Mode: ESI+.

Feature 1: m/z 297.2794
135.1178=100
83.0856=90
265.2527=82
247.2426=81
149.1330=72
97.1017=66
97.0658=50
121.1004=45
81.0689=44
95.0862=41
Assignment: Ion formula C19H37O2+; adduct and structure open. Confidence 1.00. Retention time: 418 s.
Peak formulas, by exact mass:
- 265.2527: C18H33O+
- 247.2426: C18H31+
- 149.1330: C11H17+
- 135.1178: C10H15+
- 121.1004: C9H13+
- 97.1017: C7H13+
- 97.0658: C6H9O+
- 95.0862: C7H11+
- 83.0856: C6H11+

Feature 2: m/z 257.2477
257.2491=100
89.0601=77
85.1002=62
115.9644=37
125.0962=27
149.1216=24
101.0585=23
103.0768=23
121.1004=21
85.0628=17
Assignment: Ion formula C16H33O2+; adduct and structure open. Possibly formed in the source. Retention time: 432 s.

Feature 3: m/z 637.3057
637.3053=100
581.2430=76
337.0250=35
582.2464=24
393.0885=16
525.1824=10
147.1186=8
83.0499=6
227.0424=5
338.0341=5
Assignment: Ion formula probably C33H51O8P2+. Confidence 0.58. Retention time: 429 s.
Peak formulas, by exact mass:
- 637.3053: C33H51O8P2+ (precursor)
- 581.2430: C29H43O8P2+
- 525.1824: C25H35O8P2+
- 337.0250: C11H15O8P2+
- 83.0499: C5H7O+
Possible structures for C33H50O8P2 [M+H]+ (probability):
- 47% CC(C)(C)c1ccc(OP2(=O)OCC3(CO2)COP(=O)(Oc2ccc(C(C)(C)C)cc2C(C)(C)C)OC3)c(C(C)(C)C)c1
- 53% something else

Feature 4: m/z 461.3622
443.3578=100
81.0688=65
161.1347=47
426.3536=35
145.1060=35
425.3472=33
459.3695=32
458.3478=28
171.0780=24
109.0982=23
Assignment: Ion formula probably C29H49O4+. Much of the strong signal is not assigned to this ion. Retention time: 414 s.

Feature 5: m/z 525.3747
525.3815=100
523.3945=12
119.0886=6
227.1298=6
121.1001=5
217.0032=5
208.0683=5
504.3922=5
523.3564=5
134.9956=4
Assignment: Not annotated. Retention time: 427 s.

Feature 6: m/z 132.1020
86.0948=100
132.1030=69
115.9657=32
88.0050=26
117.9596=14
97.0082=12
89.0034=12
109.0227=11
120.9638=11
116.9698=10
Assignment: Ion formula C6H14NO2+; adduct and structure open. This scan alone may not settle the call. Retention time: 430 s.

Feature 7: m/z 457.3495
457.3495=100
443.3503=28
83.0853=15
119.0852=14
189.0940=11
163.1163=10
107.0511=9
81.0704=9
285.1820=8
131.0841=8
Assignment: By mass alone: 119.0852 C9H11+, 83.0853 C6H11+, 81.0704 C6H9+. Retention time: 416 s.

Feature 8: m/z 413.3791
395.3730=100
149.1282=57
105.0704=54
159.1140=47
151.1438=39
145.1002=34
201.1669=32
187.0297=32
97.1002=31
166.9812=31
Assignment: Ion formula C29H49O+; adduct and structure open. Much of the strong signal is not assigned to this ion. Retention time: 430 s.

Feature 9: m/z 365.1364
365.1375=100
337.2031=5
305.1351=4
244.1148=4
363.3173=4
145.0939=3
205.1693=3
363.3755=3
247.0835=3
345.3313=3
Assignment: Ion formula C20H22NaO5+; adduct and structure open. This ion alone may not settle the call. Retention time: 412 s.

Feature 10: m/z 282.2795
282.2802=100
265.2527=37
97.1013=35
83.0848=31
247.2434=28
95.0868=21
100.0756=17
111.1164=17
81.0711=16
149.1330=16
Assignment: C18H36NO+; most likely C18H35NO as [M+H]+. No structure assigned. Confidence 0.74. Retention time: 409 s.
Peak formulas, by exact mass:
- 282.2802: C18H36NO+ (precursor)
- 265.2527: C18H33O+
- 149.1330: C11H17+
- 111.1164: C8H15+
- 100.0756: C5H10NO+
- 97.1013: C7H13+
- 83.0848: C6H11+

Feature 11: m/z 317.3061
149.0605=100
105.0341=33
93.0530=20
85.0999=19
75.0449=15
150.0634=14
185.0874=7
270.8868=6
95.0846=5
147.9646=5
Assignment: Ion formula C19H41O3+; adduct and structure open. This scan alone may not settle the call. Retention time: 430 s.

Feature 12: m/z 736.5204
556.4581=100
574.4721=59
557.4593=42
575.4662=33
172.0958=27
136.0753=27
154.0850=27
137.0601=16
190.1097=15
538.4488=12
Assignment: Neutral losses: C6H12O6 to 556.4581. By mass alone: 137.0601 C8H9O2+. Retention time: 423 s.

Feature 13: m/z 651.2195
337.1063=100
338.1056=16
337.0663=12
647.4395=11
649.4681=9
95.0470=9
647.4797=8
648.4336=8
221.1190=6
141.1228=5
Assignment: Ion formula probably C36H36NaO10+. This scan alone may not settle the call. Confidence 0.81. Retention time: 409 s.
Peak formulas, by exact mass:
- 95.0470: C4H8NaO+

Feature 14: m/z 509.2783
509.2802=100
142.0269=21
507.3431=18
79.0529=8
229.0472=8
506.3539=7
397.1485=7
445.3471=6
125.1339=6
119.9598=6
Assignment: Ion formula probably C29H43NaO4P+. This ion alone may not settle the call. Retention time: 409 s.

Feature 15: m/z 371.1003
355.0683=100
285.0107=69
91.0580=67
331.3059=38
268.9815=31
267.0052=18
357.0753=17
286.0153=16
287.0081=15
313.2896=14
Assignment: No annotation. Retention time: 439 s.

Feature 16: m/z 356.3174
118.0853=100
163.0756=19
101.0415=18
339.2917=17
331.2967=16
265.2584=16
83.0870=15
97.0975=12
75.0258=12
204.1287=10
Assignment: Ion formula probably C21H42NO3+. Retention time: 417 s.

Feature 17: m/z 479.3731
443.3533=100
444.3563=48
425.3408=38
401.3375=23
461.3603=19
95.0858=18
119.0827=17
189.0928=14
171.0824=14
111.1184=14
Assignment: Ion formula C29H51O5+; adduct and structure open. This scan alone may not settle the call. Confidence 0.94. Retention time: 413 s.
Peak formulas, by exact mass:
- 443.3533: C29H47O3+
- 425.3408: C29H45O2+
- 95.0858: C7H11+

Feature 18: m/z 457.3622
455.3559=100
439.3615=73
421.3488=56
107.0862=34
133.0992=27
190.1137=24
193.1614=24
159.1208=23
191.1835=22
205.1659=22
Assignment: By mass alone: 107.0862 C8H11+. Retention time: 411 s.

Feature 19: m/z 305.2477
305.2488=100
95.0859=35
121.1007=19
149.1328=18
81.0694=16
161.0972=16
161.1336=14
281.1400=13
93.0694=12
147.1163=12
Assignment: Ion formula C20H33O2+; adduct and structure open. Retention time: 410 s.

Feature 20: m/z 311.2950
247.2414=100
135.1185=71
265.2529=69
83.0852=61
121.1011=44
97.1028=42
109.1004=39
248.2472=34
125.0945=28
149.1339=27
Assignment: Ion formula C20H39O2+; adduct and structure open. This scan alone may not settle the call. Confidence 0.96. Retention time: 439 s.
Peak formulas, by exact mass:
- 265.2529: C18H33O+
- 247.2414: C18H31+
- 121.1011: C9H13+
- 109.1004: C8H13+
- 83.0852: C6H11+

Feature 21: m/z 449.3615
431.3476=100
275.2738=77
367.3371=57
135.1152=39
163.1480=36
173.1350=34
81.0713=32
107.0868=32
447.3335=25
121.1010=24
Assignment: Ion formula C28H49O4+; adduct and structure open. This scan alone may not settle the call. Retention time: 421 s.

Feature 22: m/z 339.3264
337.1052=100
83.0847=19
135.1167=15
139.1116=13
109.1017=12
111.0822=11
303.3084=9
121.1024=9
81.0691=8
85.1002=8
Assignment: Ion formula C22H43O2+; adduct and structure open. This ion alone may not settle the call. Much of the strong signal is not assigned to this ion. Retention time: 434 s.

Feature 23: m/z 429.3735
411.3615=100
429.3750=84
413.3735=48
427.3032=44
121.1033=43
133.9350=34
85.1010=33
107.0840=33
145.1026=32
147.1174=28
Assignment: Ion formula C29H49O2+; adduct and structure open. Much of the strong signal is not assigned to this ion. Retention time: 431 s.

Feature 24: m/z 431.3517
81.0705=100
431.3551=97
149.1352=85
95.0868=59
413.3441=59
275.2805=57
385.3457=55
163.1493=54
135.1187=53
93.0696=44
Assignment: Neutral losses: CH2O2 to 385.3457. By mass alone: 93.0696 C7H9+, 81.0705 C6H9+. Retention time: 420 s.

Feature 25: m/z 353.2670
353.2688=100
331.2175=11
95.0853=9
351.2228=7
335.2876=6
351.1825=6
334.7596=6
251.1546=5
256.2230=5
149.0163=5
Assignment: By mass alone: 95.0853 C7H11+. Retention time: 405 s.

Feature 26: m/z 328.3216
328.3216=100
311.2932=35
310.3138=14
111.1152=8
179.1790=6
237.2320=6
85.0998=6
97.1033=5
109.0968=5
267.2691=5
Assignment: Ion formula C20H42NO2+; adduct and structure open. Retention time: 421 s.

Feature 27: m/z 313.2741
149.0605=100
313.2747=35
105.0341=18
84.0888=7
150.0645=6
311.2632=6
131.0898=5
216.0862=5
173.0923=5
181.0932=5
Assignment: Ion formula probably C19H37O3+. Retention time: 406 s.

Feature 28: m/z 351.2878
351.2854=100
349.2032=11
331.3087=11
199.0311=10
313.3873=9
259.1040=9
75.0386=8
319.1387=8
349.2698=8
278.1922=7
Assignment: Ion formula C20H40NaO3+; adduct and structure open. This ion alone may not settle the call. Retention time: 437 s.

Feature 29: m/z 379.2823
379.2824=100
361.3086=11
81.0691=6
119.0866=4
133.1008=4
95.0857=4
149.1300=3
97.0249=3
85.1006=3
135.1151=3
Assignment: By mass alone: 133.1008 C10H13+, 95.0857 C7H11+, 85.1006 C6H13+. Retention time: 434 s.

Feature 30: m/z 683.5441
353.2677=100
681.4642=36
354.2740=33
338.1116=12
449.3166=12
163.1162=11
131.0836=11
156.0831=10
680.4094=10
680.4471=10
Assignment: Ion formula probably C38H76NaO8+. This scan alone may not settle the call. Retention time: 406 s.

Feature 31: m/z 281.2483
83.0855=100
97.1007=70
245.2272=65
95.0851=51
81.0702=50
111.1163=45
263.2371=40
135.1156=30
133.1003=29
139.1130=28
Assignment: C18H33O2+; most likely C18H32O2 as [M+H]+. No structure assigned. Class: Fatty Acyls. Confidence 0.81. Retention time: 413 s.
Peak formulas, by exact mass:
- 263.2371: C18H31O+
- 245.2272: C18H29+
- 133.1003: C10H13+
- 111.1163: C8H15+
- 97.1007: C7H13+
- 95.0851: C7H11+
- 83.0855: C6H11+
- 81.0702: C6H9+

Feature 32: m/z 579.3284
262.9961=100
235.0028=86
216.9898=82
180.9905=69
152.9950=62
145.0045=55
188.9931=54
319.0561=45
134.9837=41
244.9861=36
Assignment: Ion formula probably C28H52O10P+. Confidence 0.67. Retention time: 422 s.
Peak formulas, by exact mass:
- 262.9961: C8H8O8P+
- 216.9898: C7H6O6P+
- 180.9905: C4H6O6P+
- 152.9950: C3H6O5P+
- 145.0045: C5H6O3P+
- 134.9837: C3H4O4P+

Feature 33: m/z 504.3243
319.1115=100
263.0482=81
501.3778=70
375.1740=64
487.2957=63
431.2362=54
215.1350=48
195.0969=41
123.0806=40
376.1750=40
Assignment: Ion formula probably C29H47NO4P+. Retention time: 411 s.

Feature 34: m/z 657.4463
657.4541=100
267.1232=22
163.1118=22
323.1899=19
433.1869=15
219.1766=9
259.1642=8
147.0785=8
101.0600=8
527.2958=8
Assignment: By mass alone: 163.1118 C11H15O+, 101.0600 C5H9O2+. Retention time: 420 s.

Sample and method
Sample origin: Homo sapiens
Instrument: maXis
Material: stool
Treatment: antibiotic use within <6 months
Extract: 90% EtOH
Clinical group: vaginal birth
Title: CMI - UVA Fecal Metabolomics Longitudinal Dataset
